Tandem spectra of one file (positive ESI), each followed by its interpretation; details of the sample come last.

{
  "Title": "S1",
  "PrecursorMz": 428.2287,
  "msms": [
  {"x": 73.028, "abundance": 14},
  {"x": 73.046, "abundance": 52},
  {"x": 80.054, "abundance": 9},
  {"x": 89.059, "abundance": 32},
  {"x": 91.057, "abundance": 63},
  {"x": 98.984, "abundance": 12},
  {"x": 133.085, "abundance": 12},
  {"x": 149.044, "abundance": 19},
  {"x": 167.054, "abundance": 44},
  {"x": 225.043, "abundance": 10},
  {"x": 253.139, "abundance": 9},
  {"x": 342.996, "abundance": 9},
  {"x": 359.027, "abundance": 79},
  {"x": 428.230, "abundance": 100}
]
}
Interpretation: Reads as siloxane background ion. (p = 0.95). RT = 12.2 min

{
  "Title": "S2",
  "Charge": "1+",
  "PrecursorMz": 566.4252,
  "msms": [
  {"x": 70.065, "abundance": 42, "annotation": "C4H8N+"},
  {"x": 86.096, "abundance": 27, "annotation": "C5H12N+"},
  {"x": 96.080, "abundance": 13, "annotation": "C6H10N+"},
  {"x": 110.070, "abundance": 58, "annotation": "C5H8N3+"},
  {"x": 114.090, "abundance": 73, "annotation": "C6H12NO+"},
  {"x": 209.163, "abundance": 70, "annotation": "C12H21N2O+"},
  {"x": 226.190, "abundance": 25, "annotation": "C12H24N3O+"},
  {"x": 228.158, "abundance": 39, "annotation": "C12H22NO3+"},
  {"x": 251.148, "abundance": 14, "annotation": "C12H19N4O2+"},
  {"x": 322.248, "abundance": 47, "annotation": "C20H34O3+•"},
  {"x": 339.275, "abundance": 13},
  {"x": 435.330, "abundance": 31, "annotation": "C24H43N4O3+"},
  {"x": 548.415, "abundance": 42},
  {"x": 566.425, "abundance": 100, "annotation": "C30H56N5O5+ precursor"}
]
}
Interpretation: Tentatively O=C1CCCCCNC(=O)CCCCCNC(=O)CCCCCNC(=O)CCCCCNC(=O)CCCCCN1 (C30H55N5O5, [M+H]+). A better scan would help confirm this. (p = 0.53). RT = 12.1 min.
Candidates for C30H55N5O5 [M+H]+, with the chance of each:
  O=C1CCCCCNC(=O)CCCCCNC(=O)CCCCCNC(=O)CCCCCNC(=O)CCCCCN1 53%
  something else 47%

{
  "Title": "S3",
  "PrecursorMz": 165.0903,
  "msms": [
  {"x": 55.054, "abundance": 13, "annotation": "C4H7+"},
  {"x": 67.054, "abundance": 43, "annotation": "C5H7+ (loss of C5H6O2)"},
  {"x": 68.982, "abundance": 9},
  {"x": 81.069, "abundance": 15, "annotation": "C6H9+ (loss of C4H4O2)"},
  {"x": 86.992, "abundance": 13},
  {"x": 91.053, "abundance": 15, "annotation": "C7H7+ (loss of C3H6O2)"},
  {"x": 105.003, "abundance": 14},
  {"x": 107.048, "abundance": 11, "annotation": "C7H7O+ (loss of C3H6O)"},
  {"x": 109.100, "abundance": 30, "annotation": "C8H13+ (loss of C2O2)"},
  {"x": 119.018, "abundance": 14},
  {"x": 119.085, "abundance": 29, "annotation": "C9H11+ (loss of CH2O2)"},
  {"x": 122.072, "abundance": 31, "annotation": "C8H10O+•"},
  {"x": 137.095, "abundance": 69, "annotation": "C9H13O+ (loss of CO)"},
  {"x": 165.090, "abundance": 100, "annotation": "C10H13O2+ precursor"}
]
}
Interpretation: Likely formula C10H12O2 ([M+H]+, ion C10H13O2+). (p = 0.80). RT = 13.0 min

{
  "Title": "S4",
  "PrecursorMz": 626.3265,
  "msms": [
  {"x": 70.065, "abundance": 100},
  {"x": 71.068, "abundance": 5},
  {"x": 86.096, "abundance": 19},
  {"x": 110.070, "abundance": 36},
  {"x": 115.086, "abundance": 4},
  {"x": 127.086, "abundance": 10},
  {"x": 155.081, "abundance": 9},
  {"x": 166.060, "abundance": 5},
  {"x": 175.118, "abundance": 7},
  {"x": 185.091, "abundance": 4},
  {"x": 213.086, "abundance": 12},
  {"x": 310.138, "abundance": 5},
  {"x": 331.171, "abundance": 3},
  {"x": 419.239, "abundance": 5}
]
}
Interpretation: By mass alone: 155.081 C7H11N2O2+, 127.086 C6H11N2O+, 110.070 C5H8N3+, 86.096 C5H12N+, 70.065 C4H8N+. RT = 12.0 min

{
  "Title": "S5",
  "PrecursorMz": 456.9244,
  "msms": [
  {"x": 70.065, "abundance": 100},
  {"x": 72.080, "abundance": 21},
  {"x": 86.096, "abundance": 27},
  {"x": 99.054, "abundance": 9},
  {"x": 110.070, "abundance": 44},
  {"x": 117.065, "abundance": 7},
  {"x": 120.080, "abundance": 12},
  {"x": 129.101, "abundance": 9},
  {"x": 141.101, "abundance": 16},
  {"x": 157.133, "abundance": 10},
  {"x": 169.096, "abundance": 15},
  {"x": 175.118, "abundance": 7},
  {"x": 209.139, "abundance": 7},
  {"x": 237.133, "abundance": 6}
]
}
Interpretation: By mass alone: 169.096 C8H13N2O2+, 157.133 C8H17N2O+, 141.101 C7H13N2O+, 129.101 C6H13N2O+, 120.080 C8H10N+, 117.065 C4H9N2O2+, 110.070 C5H8N3+, 99.054 C4H7N2O+, 86.096 C5H12N+, 72.080 C4H10N+, 70.065 C4H8N+. RT = 12.0 min

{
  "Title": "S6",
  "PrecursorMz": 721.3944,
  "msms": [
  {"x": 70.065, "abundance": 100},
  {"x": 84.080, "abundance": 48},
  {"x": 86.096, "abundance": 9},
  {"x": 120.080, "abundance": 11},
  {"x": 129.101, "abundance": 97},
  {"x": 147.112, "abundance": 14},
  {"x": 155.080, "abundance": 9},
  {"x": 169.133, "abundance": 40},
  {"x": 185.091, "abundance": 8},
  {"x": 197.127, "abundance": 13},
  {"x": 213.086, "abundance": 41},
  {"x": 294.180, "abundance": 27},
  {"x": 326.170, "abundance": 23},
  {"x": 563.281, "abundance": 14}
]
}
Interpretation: By mass alone: 169.133 C9H17N2O+, 155.080 C7H11N2O2+, 147.112 C6H15N2O2+, 129.101 C6H13N2O+, 120.080 C8H10N+, 86.096 C5H12N+, 84.080 C5H10N+, 70.065 C4H8N+. Candidate ion formulas, none certain: C31H57N6O13+ (97% of fragment height). RT = 12.1 min

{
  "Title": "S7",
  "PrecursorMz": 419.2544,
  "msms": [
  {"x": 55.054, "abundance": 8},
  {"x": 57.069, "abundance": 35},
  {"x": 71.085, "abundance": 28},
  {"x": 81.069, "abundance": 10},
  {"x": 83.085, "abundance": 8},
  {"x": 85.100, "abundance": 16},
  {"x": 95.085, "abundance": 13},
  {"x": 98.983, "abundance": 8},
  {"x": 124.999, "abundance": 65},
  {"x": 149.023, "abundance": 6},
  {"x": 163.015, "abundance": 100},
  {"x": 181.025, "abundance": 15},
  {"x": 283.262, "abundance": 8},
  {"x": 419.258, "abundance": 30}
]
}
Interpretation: Candidate ion formulas, none certain: C21H40O6P+ (93% of fragment height). Top candidate: [M+H]+ of C21H39O6P. Assuming C21H40O6P+: fragment formulas: 181.025 C5H10O5P+, 163.015 C5H8O4P+, 149.023 C8H5O3+, 124.999 C2H6O4P+, 98.983 H4O4P+, 95.085 C7H11+, 85.100 C6H13+, 83.085 C6H11+, 81.069 C6H9+, 71.085 C5H11+, 57.069 C4H9+, 55.054 C4H7+. RT = 13.2 min

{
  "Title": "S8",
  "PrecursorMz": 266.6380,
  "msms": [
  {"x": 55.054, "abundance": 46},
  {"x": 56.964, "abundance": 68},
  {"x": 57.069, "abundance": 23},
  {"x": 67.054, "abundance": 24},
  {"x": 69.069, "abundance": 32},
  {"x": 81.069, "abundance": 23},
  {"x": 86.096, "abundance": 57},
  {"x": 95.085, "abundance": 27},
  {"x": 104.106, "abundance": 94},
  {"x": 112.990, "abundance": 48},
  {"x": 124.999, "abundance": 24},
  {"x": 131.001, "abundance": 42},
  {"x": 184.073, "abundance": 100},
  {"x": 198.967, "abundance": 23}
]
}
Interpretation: By mass alone: 57.069 C4H9+, 55.054 C4H7+. RT = 13.0 min

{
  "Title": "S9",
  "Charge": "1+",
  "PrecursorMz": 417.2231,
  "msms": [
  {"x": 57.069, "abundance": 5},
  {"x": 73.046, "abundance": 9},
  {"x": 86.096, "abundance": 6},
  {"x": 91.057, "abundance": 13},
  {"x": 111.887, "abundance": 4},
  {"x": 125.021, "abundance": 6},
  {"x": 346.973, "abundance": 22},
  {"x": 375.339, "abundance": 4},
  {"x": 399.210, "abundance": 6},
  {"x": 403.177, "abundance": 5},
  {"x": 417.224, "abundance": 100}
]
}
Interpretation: By mass alone: 86.096 C5H12N+, 57.069 C4H9+. RT = 12.5 min

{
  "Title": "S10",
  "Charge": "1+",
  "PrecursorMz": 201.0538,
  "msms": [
  {"x": 81.069, "abundance": 4},
  {"x": 91.054, "abundance": 5},
  {"x": 105.069, "abundance": 5},
  {"x": 106.942, "abundance": 8},
  {"x": 108.958, "abundance": 6},
  {"x": 115.053, "abundance": 100, "annotation": "C9H7+ (loss of C3H2O3)"},
  {"x": 117.069, "abundance": 6, "annotation": "C9H9+ (loss of C3O3)"},
  {"x": 131.085, "abundance": 7},
  {"x": 143.048, "abundance": 39, "annotation": "C10H7O+ (loss of C2H2O2)"},
  {"x": 145.100, "abundance": 7},
  {"x": 159.043, "abundance": 4, "annotation": "C10H7O2+ (loss of C2H2O)"},
  {"x": 159.116, "abundance": 6},
  {"x": 171.043, "abundance": 18, "annotation": "C11H7O2+ (loss of CH2O)"},
  {"x": 201.054, "abundance": 53, "annotation": "C12H9O3+ precursor"}
]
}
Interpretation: Composition C12H9O3+; not identified further. Likely class: Benzodioxoles. (p = 1.00). RT = 12.7 min.
Candidates, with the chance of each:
  Piperic Acid, O=C(O)C=CC=Cc1ccc2c(c1)OCO2 as [M+H-H2O]+ 30%
  4-(1,3-benzodioxol-5-ylmethylidene)cyclobut-2-en-1-one, O=C1C=CC1=Cc1ccc2c(c1)OCO2 as [M+H]+ 3%
  something else 67%

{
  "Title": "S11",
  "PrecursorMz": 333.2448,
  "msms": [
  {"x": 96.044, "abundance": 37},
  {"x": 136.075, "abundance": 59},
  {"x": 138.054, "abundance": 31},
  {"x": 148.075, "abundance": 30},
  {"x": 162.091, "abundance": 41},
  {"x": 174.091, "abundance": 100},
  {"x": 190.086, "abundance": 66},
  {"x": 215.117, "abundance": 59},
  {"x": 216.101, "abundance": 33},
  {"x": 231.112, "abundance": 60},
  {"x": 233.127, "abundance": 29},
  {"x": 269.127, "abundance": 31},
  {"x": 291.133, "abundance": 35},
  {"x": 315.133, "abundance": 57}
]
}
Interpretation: Composition C17H34NO5+; not identified further. What was isolated is the M+1 isotope of that ion. RT = 12.3 min

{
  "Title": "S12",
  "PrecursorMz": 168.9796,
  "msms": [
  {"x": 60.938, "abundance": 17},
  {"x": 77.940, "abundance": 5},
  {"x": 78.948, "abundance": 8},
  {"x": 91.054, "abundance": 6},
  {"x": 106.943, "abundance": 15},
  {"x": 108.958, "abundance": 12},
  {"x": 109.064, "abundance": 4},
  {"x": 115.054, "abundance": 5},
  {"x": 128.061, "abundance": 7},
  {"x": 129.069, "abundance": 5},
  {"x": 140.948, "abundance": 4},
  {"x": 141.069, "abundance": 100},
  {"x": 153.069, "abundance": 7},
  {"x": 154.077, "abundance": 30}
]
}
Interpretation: Losses from the precursor: C2H4O2 to 108.958. RT = 12.9 min

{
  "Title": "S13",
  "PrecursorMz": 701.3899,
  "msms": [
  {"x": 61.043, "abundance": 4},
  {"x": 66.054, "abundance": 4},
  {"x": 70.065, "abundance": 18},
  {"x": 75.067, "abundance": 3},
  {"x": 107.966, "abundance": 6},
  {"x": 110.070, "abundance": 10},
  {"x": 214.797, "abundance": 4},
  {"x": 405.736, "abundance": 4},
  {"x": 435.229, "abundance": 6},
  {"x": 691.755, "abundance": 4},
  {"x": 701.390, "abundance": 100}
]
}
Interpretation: By mass alone: 110.070 C5H8N3+, 70.065 C4H8N+. RT = 12.0 min

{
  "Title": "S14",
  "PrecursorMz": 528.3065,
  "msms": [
  {"x": 62.059, "abundance": 9, "annotation": "C2H8NO+"},
  {"x": 67.054, "abundance": 7, "annotation": "C5H7+"},
  {"x": 71.072, "abundance": 8},
  {"x": 81.069, "abundance": 10, "annotation": "C6H9+"},
  {"x": 86.096, "abundance": 100, "annotation": "C5H12N+"},
  {"x": 93.069, "abundance": 11, "annotation": "C7H9+"},
  {"x": 95.085, "abundance": 6, "annotation": "C7H11+"},
  {"x": 104.106, "abundance": 23, "annotation": "C5H14NO+"},
  {"x": 124.999, "abundance": 22, "annotation": "C2H6O4P+"},
  {"x": 163.014, "abundance": 28, "annotation": "C5H8O4P+"},
  {"x": 181.025, "abundance": 9, "annotation": "C5H10O5P+"},
  {"x": 184.072, "abundance": 14, "annotation": "C5H15NO4P+"},
  {"x": 387.287, "abundance": 13, "annotation": "C25H39O3+"},
  {"x": 469.269, "abundance": 9}
]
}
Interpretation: Ion formula probably C27H47NO7P+. Likely class: Glycerophospholipids. A better scan would help confirm this. (p = 0.88). RT = 13.1 min

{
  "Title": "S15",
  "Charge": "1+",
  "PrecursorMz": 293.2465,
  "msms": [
  {"x": 55.054, "abundance": 13, "annotation": "C4H7+"},
  {"x": 67.054, "abundance": 69, "annotation": "C5H7+"},
  {"x": 69.069, "abundance": 14, "annotation": "C5H9+"},
  {"x": 79.054, "abundance": 11, "annotation": "C6H7+"},
  {"x": 81.069, "abundance": 100, "annotation": "C6H9+"},
  {"x": 93.069, "abundance": 18, "annotation": "C7H9+"},
  {"x": 95.048, "abundance": 32, "annotation": "C6H7O+"},
  {"x": 95.085, "abundance": 80, "annotation": "C7H11+"},
  {"x": 107.085, "abundance": 16, "annotation": "C8H11+"},
  {"x": 109.100, "abundance": 41, "annotation": "C8H13+"},
  {"x": 121.101, "abundance": 13, "annotation": "C9H13+"},
  {"x": 123.023, "abundance": 21},
  {"x": 123.116, "abundance": 15, "annotation": "C9H15+"},
  {"x": 149.023, "abundance": 13}
]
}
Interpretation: A weak lead: FA 18:3 methyl ester, C19H32O2, [M+H]+. (p = 0.81). RT = 13.1 min

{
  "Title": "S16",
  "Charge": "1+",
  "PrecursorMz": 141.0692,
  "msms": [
  {"x": 67.054, "abundance": 2},
  {"x": 80.992, "abundance": 2},
  {"x": 81.069, "abundance": 2},
  {"x": 91.053, "abundance": 2},
  {"x": 95.048, "abundance": 2},
  {"x": 95.084, "abundance": 2},
  {"x": 97.007, "abundance": 2},
  {"x": 99.002, "abundance": 7},
  {"x": 111.022, "abundance": 3},
  {"x": 113.018, "abundance": 32},
  {"x": 115.053, "abundance": 59, "annotation": "C9H7+ (loss of C2H2)"},
  {"x": 127.014, "abundance": 3},
  {"x": 127.033, "abundance": 9},
  {"x": 141.069, "abundance": 100, "annotation": "C11H9+ precursor"}
]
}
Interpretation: Ion formula probably C11H9+. (p = 0.80). RT = 12.9 min

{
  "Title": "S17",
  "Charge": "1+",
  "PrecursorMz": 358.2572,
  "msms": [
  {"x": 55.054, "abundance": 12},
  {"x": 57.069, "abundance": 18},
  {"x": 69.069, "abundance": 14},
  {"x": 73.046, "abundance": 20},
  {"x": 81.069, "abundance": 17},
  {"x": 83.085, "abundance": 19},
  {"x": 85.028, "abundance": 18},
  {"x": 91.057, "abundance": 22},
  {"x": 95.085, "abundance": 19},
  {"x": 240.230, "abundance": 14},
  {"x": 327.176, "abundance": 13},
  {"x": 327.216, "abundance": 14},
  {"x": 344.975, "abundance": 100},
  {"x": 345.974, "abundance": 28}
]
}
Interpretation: Composition C19H36NO5+; not identified further. A better scan would help confirm this. Some main peaks are unassigned, so the spectrum may be mixed. RT = 12.3 min

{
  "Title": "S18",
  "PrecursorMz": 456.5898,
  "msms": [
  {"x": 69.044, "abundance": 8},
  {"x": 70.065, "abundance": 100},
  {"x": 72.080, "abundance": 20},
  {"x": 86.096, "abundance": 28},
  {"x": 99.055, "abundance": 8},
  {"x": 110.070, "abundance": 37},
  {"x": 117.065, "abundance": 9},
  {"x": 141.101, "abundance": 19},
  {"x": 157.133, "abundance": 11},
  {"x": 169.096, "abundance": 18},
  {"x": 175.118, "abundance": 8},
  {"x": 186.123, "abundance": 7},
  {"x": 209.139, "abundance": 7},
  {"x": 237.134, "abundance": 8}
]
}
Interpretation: By mass alone: 169.096 C8H13N2O2+, 157.133 C8H17N2O+, 141.101 C7H13N2O+, 117.065 C4H9N2O2+, 110.070 C5H8N3+, 99.055 C4H7N2O+, 86.096 C5H12N+, 72.080 C4H10N+, 70.065 C4H8N+, 69.044 C3H5N2+. RT = 12.0 min

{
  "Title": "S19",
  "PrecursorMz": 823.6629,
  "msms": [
  {"x": 60.080, "abundance": 5, "annotation": "C3H10N+"},
  {"x": 71.073, "abundance": 9},
  {"x": 86.096, "abundance": 100, "annotation": "C5H12N+"},
  {"x": 104.106, "abundance": 17, "annotation": "C5H14NO+"},
  {"x": 124.999, "abundance": 9},
  {"x": 139.014, "abundance": 7},
  {"x": 146.981, "abundance": 59, "annotation": "C2H5NaO4P+"},
  {"x": 184.072, "abundance": 86},
  {"x": 185.076, "abundance": 16},
  {"x": 198.088, "abundance": 38},
  {"x": 264.267, "abundance": 5, "annotation": "C18H34N+"},
  {"x": 378.370, "abundance": 5, "annotation": "C25H48NO+"},
  {"x": 640.597, "abundance": 65},
  {"x": 764.590, "abundance": 26, "annotation": "C43H84NNaO6P+ (loss of C3H9N)"}
]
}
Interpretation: Ion formula probably C46H93N2NaO6P+. (p = 0.58). RT = 13.0 min

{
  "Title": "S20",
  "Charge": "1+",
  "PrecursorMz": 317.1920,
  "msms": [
  {"x": 60.080, "abundance": 4},
  {"x": 61.084, "abundance": 2},
  {"x": 71.085, "abundance": 1},
  {"x": 81.069, "abundance": 1},
  {"x": 85.028, "abundance": 44, "annotation": "C4H5O2+"},
  {"x": 86.031, "abundance": 14},
  {"x": 87.032, "abundance": 4},
  {"x": 88.035, "abundance": 1},
  {"x": 112.021, "abundance": 2},
  {"x": 140.015, "abundance": 1},
  {"x": 253.099, "abundance": 3},
  {"x": 258.176, "abundance": 3},
  {"x": 299.105, "abundance": 2},
  {"x": 317.192, "abundance": 100, "annotation": "C14H30NaO6+ precursor"}
]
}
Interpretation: Ion formula probably C14H30NaO6+. This ion alone may not settle the call. (p = 0.81). RT = 12.3 min

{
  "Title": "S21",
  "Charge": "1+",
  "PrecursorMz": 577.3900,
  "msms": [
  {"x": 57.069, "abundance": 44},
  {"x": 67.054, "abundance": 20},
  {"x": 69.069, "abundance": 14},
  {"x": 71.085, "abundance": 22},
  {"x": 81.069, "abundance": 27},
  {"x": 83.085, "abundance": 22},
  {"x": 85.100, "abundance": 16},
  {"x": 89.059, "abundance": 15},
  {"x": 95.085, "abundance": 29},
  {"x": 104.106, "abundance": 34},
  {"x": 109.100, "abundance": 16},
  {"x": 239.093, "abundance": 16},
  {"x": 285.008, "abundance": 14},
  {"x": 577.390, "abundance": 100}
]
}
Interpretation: By mass alone: 109.100 C8H13+, 104.106 C5H14NO+, 95.085 C7H11+, 89.059 C4H9O2+, 85.100 C6H13+, 83.085 C6H11+, 81.069 C6H9+, 71.085 C5H11+, 69.069 C5H9+, 67.054 C5H7+, 57.069 C4H9+. RT = 13.0 min

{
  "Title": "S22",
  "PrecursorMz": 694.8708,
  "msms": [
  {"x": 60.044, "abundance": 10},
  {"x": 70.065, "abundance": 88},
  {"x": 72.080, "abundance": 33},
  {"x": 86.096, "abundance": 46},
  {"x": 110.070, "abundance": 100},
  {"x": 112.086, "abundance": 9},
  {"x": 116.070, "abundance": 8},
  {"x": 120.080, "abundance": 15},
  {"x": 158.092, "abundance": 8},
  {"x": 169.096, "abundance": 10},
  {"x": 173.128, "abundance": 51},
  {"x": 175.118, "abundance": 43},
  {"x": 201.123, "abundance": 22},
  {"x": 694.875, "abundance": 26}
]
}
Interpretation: By mass alone: 173.128 C8H17N2O2+, 169.096 C8H13N2O2+, 158.092 C6H12N3O2+, 120.080 C8H10N+, 116.070 C5H10NO2+, 112.086 C5H10N3+, 110.070 C5H8N3+, 86.096 C5H12N+, 72.080 C4H10N+, 70.065 C4H8N+, 60.044 C2H6NO+. RT = 12.0 min

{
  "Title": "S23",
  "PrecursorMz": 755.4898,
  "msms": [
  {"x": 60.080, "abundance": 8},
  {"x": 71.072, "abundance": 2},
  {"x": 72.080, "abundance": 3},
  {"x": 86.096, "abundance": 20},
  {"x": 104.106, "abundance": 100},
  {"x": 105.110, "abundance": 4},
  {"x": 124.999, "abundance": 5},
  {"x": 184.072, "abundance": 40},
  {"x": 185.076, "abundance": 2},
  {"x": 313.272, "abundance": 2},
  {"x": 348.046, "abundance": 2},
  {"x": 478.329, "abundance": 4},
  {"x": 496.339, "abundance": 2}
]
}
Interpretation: By mass alone: 104.106 C5H14NO+, 86.096 C5H12N+, 60.080 C3H10N+. RT = 13.2 min

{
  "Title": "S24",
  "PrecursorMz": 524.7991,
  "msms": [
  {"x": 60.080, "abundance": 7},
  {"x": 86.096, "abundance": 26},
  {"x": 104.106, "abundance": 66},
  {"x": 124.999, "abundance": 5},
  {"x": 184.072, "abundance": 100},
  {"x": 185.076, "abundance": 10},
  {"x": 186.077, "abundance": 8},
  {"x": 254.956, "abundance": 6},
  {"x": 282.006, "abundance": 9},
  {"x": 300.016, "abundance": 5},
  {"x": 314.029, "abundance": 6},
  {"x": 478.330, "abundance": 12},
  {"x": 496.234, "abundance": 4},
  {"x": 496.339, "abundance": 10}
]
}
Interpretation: By mass alone: 104.106 C5H14NO+, 86.096 C5H12N+, 60.080 C3H10N+. RT = 13.2 min

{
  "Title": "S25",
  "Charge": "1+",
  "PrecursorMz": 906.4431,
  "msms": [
  {"x": 83.060, "abundance": 7, "annotation": "C4H7N2+"},
  {"x": 86.096, "abundance": 19, "annotation": "C5H12N+"},
  {"x": 110.070, "abundance": 100, "annotation": "C5H8N3+"},
  {"x": 159.091, "abundance": 21, "annotation": "C10H11N2+"},
  {"x": 166.060, "abundance": 17, "annotation": "C7H8N3O2+"},
  {"x": 170.059, "abundance": 6, "annotation": "C11H8NO+"},
  {"x": 234.123, "abundance": 12, "annotation": "C12H16N3O2+"},
  {"x": 251.149, "abundance": 35, "annotation": "C12H19N4O2+"},
  {"x": 296.149, "abundance": 14, "annotation": "C16H18N5O+"},
  {"x": 306.119, "abundance": 10, "annotation": "C14H12N9+"},
  {"x": 316.128, "abundance": 6, "annotation": "C17H14N7+"},
  {"x": 324.144, "abundance": 15, "annotation": "C17H18N5O2+"},
  {"x": 433.254, "abundance": 10},
  {"x": 437.228, "abundance": 8}
]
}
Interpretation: Ion formula probably C43H60N11O11+. (p = 0.55). RT = 12.1 min

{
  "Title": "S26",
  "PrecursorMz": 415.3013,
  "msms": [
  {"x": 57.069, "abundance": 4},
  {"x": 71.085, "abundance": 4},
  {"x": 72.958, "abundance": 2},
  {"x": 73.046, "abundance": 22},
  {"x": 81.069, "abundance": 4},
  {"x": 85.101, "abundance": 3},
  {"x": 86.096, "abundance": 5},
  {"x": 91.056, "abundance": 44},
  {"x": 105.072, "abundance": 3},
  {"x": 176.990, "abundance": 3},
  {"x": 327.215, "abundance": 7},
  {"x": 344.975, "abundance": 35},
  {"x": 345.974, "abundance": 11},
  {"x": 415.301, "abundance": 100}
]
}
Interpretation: By mass alone: 86.096 C5H12N+, 85.101 C6H13+, 81.069 C6H9+, 71.085 C5H11+, 57.069 C4H9+. RT = 13.2 min

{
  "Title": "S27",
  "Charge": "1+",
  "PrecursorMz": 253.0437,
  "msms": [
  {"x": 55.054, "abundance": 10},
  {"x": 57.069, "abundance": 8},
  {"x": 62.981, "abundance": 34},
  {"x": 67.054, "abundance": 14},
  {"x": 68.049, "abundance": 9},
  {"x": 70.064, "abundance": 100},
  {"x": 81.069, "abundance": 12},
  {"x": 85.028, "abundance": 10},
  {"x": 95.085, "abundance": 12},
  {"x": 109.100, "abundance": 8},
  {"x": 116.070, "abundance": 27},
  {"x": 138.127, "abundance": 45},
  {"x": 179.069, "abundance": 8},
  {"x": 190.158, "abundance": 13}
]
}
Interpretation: By mass alone: 85.028 C4H5O2+, 70.064 C4H8N+, 68.049 C4H6N+, 67.054 C5H7+, 55.054 C4H7+. RT = 12.4 min

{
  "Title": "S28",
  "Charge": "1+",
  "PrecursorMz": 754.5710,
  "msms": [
  {"x": 60.080, "abundance": 3},
  {"x": 67.054, "abundance": 2},
  {"x": 81.069, "abundance": 3},
  {"x": 86.096, "abundance": 13, "annotation": "C5H12N+"},
  {"x": 95.085, "abundance": 2},
  {"x": 104.106, "abundance": 2},
  {"x": 124.999, "abundance": 6, "annotation": "C2H6O4P+"},
  {"x": 146.981, "abundance": 3},
  {"x": 184.072, "abundance": 100, "annotation": "C5H15NO4P+"},
  {"x": 294.315, "abundance": 3},
  {"x": 363.289, "abundance": 10, "annotation": "C26H37N+•"},
  {"x": 392.292, "abundance": 3}
]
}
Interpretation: Ion formula probably C43H81NO7P+. (p = 0.66). RT = 12.9 min

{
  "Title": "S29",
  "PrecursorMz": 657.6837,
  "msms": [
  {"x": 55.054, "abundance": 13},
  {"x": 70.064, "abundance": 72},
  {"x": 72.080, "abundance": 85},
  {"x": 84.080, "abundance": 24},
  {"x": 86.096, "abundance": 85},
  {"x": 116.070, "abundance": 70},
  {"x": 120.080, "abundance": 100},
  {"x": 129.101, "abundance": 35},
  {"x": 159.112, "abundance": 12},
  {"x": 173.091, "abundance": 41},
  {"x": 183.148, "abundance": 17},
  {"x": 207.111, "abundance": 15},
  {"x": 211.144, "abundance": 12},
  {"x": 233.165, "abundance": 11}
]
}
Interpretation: By mass alone: 173.091 C7H13N2O3+, 159.112 C7H15N2O2+, 129.101 C6H13N2O+, 120.080 C8H10N+, 116.070 C5H10NO2+, 86.096 C5H12N+, 84.080 C5H10N+, 72.080 C4H10N+, 70.064 C4H8N+, 55.054 C4H7+. RT = 12.2 min

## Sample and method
Species: Homo sapiens
Instrument: Orbitrap Fusion Lumos
This injection: extract: cold ethanol protein precipitation; group: suite 3 material A; method: C18 HSS T3, positive mode; material: plasma (NIST RM 8231 suite)
Data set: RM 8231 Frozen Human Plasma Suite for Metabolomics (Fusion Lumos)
